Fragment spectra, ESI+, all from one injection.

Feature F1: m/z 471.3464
81.0705	50	C6H9+
83.0861	33	C6H11+
85.1018	23	C6H13+
89.0602	79
93.0704	50	C7H9+
95.0860	60	C7H11+
97.1017	22	C7H13+
105.0714	24
107.0858	71	C8H11+
109.1015	52	C8H13+
119.0872	27
121.0650	21	C8H9O+
121.1014	43
123.1186	29
125.0963	33
133.0860	50
133.1029	25
135.1169	24	C10H15+
137.1326	52	C10H17+
145.1013	27	C11H13+
147.1167	23	C11H15+
155.1430	53	C10H19O+
299.2001	24	C20H27O2+
353.2476	21	C24H33O2+
435.3268	27	C30H43O2+ loss of 2 H2O
453.3365	100	C30H45O3+ loss of H2O
454.3396	40
471.3483	79	C30H47O4+ (precursor)
Best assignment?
Ion C30H47O4+, likely [M+H]+ of C30H46O4; structure open. Elutes at 5.1 min.

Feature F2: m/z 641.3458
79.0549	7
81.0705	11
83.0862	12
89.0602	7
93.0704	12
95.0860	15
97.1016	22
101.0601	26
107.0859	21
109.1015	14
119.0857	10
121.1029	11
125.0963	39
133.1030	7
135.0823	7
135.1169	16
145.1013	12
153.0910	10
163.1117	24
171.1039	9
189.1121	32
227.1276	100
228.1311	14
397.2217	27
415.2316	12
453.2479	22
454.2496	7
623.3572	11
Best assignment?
By mass alone: 145.1013 C11H13+, 135.1169 C10H15+, 119.0857 C9H11+, 109.1015 C8H13+, 107.0859 C8H11+, 101.0601 C5H9O2+, 97.1016 C7H13+, 95.0860 C7H11+, 93.0704 C7H9+, 89.0602 C4H9O2+, 83.0862 C6H11+, 81.0705 C6H9+, 79.0549 C6H7+. Formula: undetermined. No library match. Elutes at 5.1 min.

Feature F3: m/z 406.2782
79.0549	4	C6H7+
81.0705	7	C6H9+
83.0869	10
89.0603	10	C4H9O2+
93.0714	8
95.0870	7
97.1027	31
107.0859	15	C8H11+
109.0653	4
109.1028	14
125.0962	53
126.1013	4
127.1119	28	C8H15O+
135.0806	7
153.0932	5
171.1016	12	C9H15O3+
189.1121	49	C9H17O4+
190.1185	5
201.1484	69	C11H21O3+
202.1520	11
227.1069	4
227.1276	76
228.1310	11
245.1380	42	C12H21O5+
246.1418	6
249.1465	4
371.2426	100	C20H35O6+ loss of H2O + NH3
372.2464	27
Annotation?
Ion formula probably C20H40NO7+. Elutes at 5.1 min.

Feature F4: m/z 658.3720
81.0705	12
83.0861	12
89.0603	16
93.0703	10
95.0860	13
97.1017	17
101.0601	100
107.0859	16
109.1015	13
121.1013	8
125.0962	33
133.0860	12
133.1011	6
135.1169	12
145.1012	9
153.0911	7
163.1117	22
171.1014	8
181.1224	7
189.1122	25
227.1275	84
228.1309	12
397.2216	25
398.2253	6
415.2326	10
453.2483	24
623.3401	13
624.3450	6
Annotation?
By mass alone: 145.1012 C11H13+, 135.1169 C10H15+, 133.1011 C10H13+, 133.0860 C6H13O3+, 109.1015 C8H13+, 107.0859 C8H11+, 101.0601 C5H9O2+, 97.1017 C7H13+, 95.0860 C7H11+, 93.0703 C7H9+, 89.0603 C4H9O2+, 83.0861 C6H11+, 81.0705 C6H9+. Formula: undetermined. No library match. Elutes at 5.1 min.

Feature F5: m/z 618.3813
79.0549	9	C6H7+
81.0705	17	C6H9+
83.0861	25	C6H11+
89.0603	18	C4H9O2+
93.0704	13	C7H9+
95.0860	16	C7H11+
97.1017	37	C7H13+
107.0859	17	C8H11+
109.1015	20	C8H13+
121.1014	9
123.0807	9
123.1170	19	C9H15+
125.0962	56
133.0861	12	C6H13O3+
133.1013	12	C10H13+
135.0806	11
153.0910	13	C9H13O2+
171.1016	14	C9H15O3+
189.1120	55	C9H17O4+
227.1276	100	C12H19O4+
228.1308	13
245.1381	14	C12H21O5+
397.2213	33	C21H33O7+
413.2552	36	C22H37O7+
414.2580	13
415.2310	30
583.3479	26	C31H51O10+ loss of H2O + NH3
584.3491	11
Best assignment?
Ion formula probably C31H56NO11+. Elutes at 5.1 min.

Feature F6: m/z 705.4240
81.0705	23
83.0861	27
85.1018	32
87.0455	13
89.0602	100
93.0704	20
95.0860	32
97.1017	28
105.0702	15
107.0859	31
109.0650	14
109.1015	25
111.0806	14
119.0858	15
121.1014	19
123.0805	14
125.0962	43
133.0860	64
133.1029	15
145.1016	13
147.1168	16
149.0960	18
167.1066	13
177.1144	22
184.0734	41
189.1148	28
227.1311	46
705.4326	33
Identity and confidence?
By mass alone: 147.1168 C11H15+, 145.1016 C11H13+, 133.0860 C6H13O3+, 119.0858 C9H11+, 111.0806 C7H11O+, 109.1015 C8H13+, 109.0650 C7H9O+, 107.0859 C8H11+, 105.0702 C8H9+, 97.1017 C7H13+, 95.0860 C7H11+, 93.0704 C7H9+, 89.0602 C4H9O2+, 85.1018 C6H13+, 83.0861 C6H11+, 81.0705 C6H9+. Formula: undetermined. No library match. Elutes at 5.1 min.

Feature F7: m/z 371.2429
79.0548	9	C6H7+
81.0705	15	C6H9+
83.0496	4	C5H7O+
83.0861	26	C6H11+
85.0653	4	C5H9O+
91.0549	5	C7H7+
93.0704	17	C7H9+
95.0861	9	C7H11+
97.1016	81	C7H13+
98.1049	7
107.0859	23	C8H11+
109.1015	26	C8H13+
111.0807	8	C7H11O+
119.0859	4
125.0963	100
126.0997	10
127.1119	55	C8H15O+
128.1151	5
135.0805	8
143.1068	6	C8H15O2+
153.0910	7	C9H13O2+
171.1016	14	C9H15O3+
189.1121	76	C9H17O4+
190.1153	10
227.1276	27	C12H19O4+
228.1311	4
268.2628	6
371.2427	88	C20H35O6+ (precursor)
Annotation?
Ion C20H35O6+, likely [M+H]+ of C20H34O6; structure open. Elutes at 5.1 min.

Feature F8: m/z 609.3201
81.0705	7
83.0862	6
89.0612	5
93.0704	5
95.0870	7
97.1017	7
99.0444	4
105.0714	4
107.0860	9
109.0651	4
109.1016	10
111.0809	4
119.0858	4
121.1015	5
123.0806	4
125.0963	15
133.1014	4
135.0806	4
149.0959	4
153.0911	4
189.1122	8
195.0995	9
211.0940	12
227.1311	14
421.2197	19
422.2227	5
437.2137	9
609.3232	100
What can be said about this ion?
By mass alone: 133.1014 C10H13+, 119.0858 C9H11+, 111.0809 C7H11O+, 109.1016 C8H13+, 109.0651 C7H9O+, 107.0860 C8H11+, 99.0444 C5H7O2+, 97.1017 C7H13+, 93.0704 C7H9+, 83.0862 C6H11+, 81.0705 C6H9+. Formula: undetermined. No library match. Elutes at 5.1 min.

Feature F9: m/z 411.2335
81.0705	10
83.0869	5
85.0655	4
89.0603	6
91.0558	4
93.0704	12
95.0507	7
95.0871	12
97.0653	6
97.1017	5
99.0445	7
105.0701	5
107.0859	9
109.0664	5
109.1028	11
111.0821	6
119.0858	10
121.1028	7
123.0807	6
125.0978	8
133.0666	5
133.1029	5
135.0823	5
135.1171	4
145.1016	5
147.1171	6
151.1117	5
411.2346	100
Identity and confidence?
Ion formula probably C20H36NaO7+. This ion alone may not settle the call. Elutes at 5.1 min.

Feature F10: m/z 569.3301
79.0549	22	C6H7+
81.0705	36	C6H9+
83.0862	34	C6H11+
87.0446	15	C4H7O2+
89.0602	47	C4H9O2+
93.0704	32	C7H9+
95.0498	17	C6H7O+
95.0861	40	C7H11+
97.1017	60	C7H13+
99.0456	18
107.0860	48	C8H11+
109.0664	18
109.1015	48	C8H13+
111.0810	16	C7H11O+
119.0858	20	C9H11+
121.1013	23
123.0806	20
125.0963	100
133.0862	31	C6H13O3+
133.1011	17	C10H13+
135.0808	21
143.1070	19	C8H15O2+
149.0981	18
153.0911	25	C9H13O2+
189.1122	77	C9H17O4+
227.1274	57	C12H19O4+
381.2267	22
397.2232	16	C21H33O7+
What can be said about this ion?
Ion formula probably C28H50NaO10+. This spectrum alone may not be enough to confirm it. Elutes at 5.1 min.

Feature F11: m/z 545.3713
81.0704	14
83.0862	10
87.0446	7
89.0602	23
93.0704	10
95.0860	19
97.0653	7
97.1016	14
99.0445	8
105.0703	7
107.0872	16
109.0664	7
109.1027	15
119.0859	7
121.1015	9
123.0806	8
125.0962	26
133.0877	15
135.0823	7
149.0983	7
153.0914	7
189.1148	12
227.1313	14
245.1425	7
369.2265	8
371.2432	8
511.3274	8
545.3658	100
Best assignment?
By mass alone: 119.0859 C9H11+, 105.0703 C8H9+, 99.0445 C5H7O2+, 97.1016 C7H13+, 97.0653 C6H9O+, 95.0860 C7H11+, 93.0704 C7H9+, 89.0602 C4H9O2+, 87.0446 C4H7O2+, 83.0862 C6H11+, 81.0704 C6H9+. Formula: undetermined. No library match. Elutes at 5.1 min.

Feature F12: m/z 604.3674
81.0704	11	C6H9+
83.0861	13	C6H11+
89.0602	14	C4H9O2+
93.0704	9	C7H9+
95.0859	10	C7H11+
97.1016	34	C7H13+
107.0859	16	C8H11+
109.1015	25	C8H13+
125.0962	62
133.0858	9	C6H13O3+
135.0821	8
153.0910	11	C9H13O2+
171.1018	14	C9H15O3+
173.1196	8
189.1121	58	C9H17O4+
227.1276	100	C12H19O4+
228.1311	15
245.1423	13	C15H19NO2+•
381.2271	10	C21H33O6+
397.2216	28	C21H33O7+
398.2249	9
399.2374	44	C21H35O7+
400.2411	11
415.2316	24
416.2355	10
551.3193	9
569.3311	23	C30H49O10+ loss of H2O + NH3
570.3344	10
Annotation?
Ion formula probably C30H54NO11+. Elutes at 5.1 min.

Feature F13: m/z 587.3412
81.0705	20	C6H9+
83.0861	20	C6H11+
89.0602	11	C4H9O2+
93.0704	16	C7H9+
95.0860	22	C7H11+
97.1016	47	C7H13+
107.0859	24	C8H11+
109.1015	37	C8H13+
111.0807	11	C7H11O+
119.0857	11	C9H11+
121.1029	10
123.0807	10
125.0963	75
135.0806	12
143.1067	15	C8H15O2+
153.0909	16	C9H13O2+
171.1019	14	C9H15O3+
173.1197	11
189.1121	66	C9H17O4+
227.1276	100	C12H19O4+
228.1309	12
245.1422	17
381.2279	13	C21H33O6+
397.2220	21	C21H33O7+
399.2375	39	C21H35O7+
401.2381	12	C17H37O10+
415.2321	18	C21H35O8+
569.3294	17
Identity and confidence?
Ion formula probably C30H51O11+. Elutes at 5.1 min.

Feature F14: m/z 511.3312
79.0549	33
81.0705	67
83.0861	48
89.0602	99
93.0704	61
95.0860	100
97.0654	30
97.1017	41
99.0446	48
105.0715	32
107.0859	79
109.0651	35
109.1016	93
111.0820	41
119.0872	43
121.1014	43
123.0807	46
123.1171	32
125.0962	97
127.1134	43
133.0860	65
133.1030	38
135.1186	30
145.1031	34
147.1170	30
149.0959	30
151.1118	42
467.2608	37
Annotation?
By mass alone: 151.1118 C10H15O+, 147.1170 C11H15+, 133.0860 C6H13O3+, 123.1171 C9H15+, 109.1016 C8H13+, 109.0651 C7H9O+, 107.0859 C8H11+, 99.0446 C5H7O2+, 97.1017 C7H13+, 97.0654 C6H9O+, 95.0860 C7H11+, 93.0704 C7H9+, 89.0602 C4H9O2+, 83.0861 C6H11+, 81.0705 C6H9+, 79.0549 C6H7+. Formula: undetermined. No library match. Elutes at 5.1 min.

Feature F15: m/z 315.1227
105.0338	19	C7H5O+
149.0597	100	C9H9O2+
150.0630	11
What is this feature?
Tentatively Diethylene glycol dibenzoate, O=C(OCCOCCOC(=O)c1ccccc1)c1ccccc1 (C18H18O5, [M+H]+). Elutes at 5.1 min.
Structure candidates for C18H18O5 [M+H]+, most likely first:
  Diethylene glycol dibenzoate, O=C(OCCOCCOC(=O)c1ccccc1)c1ccccc1 54%
  something else 46%

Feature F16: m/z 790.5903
81.0704	4
87.0446	4	C4H7O2+
89.0602	5	C4H9O2+
97.0653	4
97.1016	3
99.0809	8	C6H11O+
101.0964	5	C6H13O+
107.0858	3
115.0756	19	C6H11O2+
117.0913	100	C6H13O2+
118.0945	6
125.0962	6
133.0860	3
157.1219	3
175.1328	39	C9H19O3+
176.1364	4
189.1120	5	C9H17O4+
227.1273	7	C12H19O4+
233.1745	14	C12H25O4+
291.2168	3
447.3465	6
What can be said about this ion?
Tentatively CC(O)COC(C)COC(C)COC(C)COC(C)COC(C)COC(C)COC(C)COC(C)COC(C)COC(C)COC(C)COC(C)CO (C39H80O14, [M+NH4]+). Class: Organooxygen compounds. This scan alone may not settle the call. Elutes at 5.1 min.
Structure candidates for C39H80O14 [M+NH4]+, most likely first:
  CC(O)COC(C)COC(C)COC(C)COC(C)COC(C)COC(C)COC(C)COC(C)COC(C)COC(C)COC(C)COC(C)CO 67%
  something else 33%

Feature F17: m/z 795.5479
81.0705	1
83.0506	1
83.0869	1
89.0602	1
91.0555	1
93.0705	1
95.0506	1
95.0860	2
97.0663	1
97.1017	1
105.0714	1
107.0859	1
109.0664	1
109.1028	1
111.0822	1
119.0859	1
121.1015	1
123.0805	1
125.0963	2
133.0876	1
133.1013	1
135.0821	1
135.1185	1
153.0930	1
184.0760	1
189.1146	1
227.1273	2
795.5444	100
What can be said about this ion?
By mass alone: 133.1013 C10H13+, 119.0859 C9H11+, 107.0859 C8H11+, 97.1017 C7H13+, 95.0860 C7H11+, 93.0705 C7H9+, 89.0602 C4H9O2+, 81.0705 C6H9+. Formula: undetermined. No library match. Elutes at 5.1 min.

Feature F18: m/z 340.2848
79.0537	4
81.0693	16	C6H9+
83.0850	6	C6H11+
93.0691	7	C7H9+
95.0847	18	C7H11+
97.0640	4
97.1004	4
99.0796	4
107.0846	9
109.1002	10
119.0858	4
121.1014	11
123.0806	4
123.1170	6	C9H15+
133.1011	4	C10H13+
135.1169	8	C10H15+
141.1273	9	C9H17O+
153.1273	10	C10H17O+
183.1376	4
196.1331	5	C11H18NO2+
198.1489	3
214.1432	4
261.2205	4
279.2315	7	C18H31O2+ loss of C2H7NO
322.2738	100	C20H36NO2+ loss of H2O
323.2760	25
324.2609	3
340.2846	53	C20H38NO3+ (precursor)
Which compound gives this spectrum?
Likely the lipid NAE 18:2;O (C20H37NO3, [M+H]+). Elutes at 5.1 min.

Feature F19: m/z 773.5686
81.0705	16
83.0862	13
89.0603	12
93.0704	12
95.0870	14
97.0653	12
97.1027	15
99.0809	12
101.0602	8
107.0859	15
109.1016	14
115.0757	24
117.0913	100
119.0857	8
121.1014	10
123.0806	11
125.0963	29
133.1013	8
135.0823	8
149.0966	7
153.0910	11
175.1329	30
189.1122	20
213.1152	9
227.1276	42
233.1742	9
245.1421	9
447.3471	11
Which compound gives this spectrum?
By mass alone: 149.0966 C10H13O+, 133.1013 C10H13+, 119.0857 C9H11+, 117.0913 C6H13O2+, 115.0757 C6H11O2+, 109.1016 C8H13+, 107.0859 C8H11+, 101.0602 C5H9O2+, 99.0809 C6H11O+, 97.0653 C6H9O+, 93.0704 C7H9+, 89.0603 C4H9O2+, 83.0862 C6H11+, 81.0705 C6H9+. Formula: undetermined. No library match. Elutes at 5.1 min.

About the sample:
Source given for the study: environmental samples
Mass spectrometer: Q Exactive
Preparation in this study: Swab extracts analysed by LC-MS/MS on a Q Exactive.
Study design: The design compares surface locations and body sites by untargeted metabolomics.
Area: Driver
Material: car surface swab
Study: MS Human habitat Group 3
Keywords: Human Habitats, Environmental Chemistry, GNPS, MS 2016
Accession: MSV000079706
